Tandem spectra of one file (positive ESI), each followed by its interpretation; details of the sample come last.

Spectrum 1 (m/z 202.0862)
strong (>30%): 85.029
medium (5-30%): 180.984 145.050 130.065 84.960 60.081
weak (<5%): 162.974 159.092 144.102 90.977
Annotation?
Best ion formula, uncertain: C12H12NO2+. A better scan would help confirm this. RT 0.8 min.
Annotated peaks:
  85.029 C4H5O2+
  130.065 C9H8N+ (C3H4O2 lost)

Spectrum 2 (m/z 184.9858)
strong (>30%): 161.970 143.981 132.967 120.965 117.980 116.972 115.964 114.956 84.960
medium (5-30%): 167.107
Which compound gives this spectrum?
Reads as inorganic or metal-containing ion. RT 9.3 min.

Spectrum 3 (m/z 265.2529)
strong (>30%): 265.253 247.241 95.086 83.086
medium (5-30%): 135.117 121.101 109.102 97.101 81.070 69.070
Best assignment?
Ion formula C18H33O+; adduct and structure open. Class: Fatty Acyls. RT 10.0 min.
Annotated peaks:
  69.070 C5H9+
  81.070 C6H9+
  83.086 C6H11+
  95.086 C7H11+
  97.101 C7H13+
  109.102 C8H13+
  121.101 C9H13+
  135.117 C10H15+
  265.253 precursor

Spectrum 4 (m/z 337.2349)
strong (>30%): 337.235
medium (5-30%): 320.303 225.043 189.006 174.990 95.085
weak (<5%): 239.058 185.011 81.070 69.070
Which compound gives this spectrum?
Ion formula C18H34NaO4+; adduct and structure open. Another ion of the same compound would help confirm this. RT 10.1 min.

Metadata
Species: Mus musculus
Acquired on: Q Exactive
Preparation in this study: Microflow LC on a Q Exactive.
Study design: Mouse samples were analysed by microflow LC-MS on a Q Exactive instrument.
This injection: method: microflow LC, Q Exactive
Data set: 07192021 samples QE data
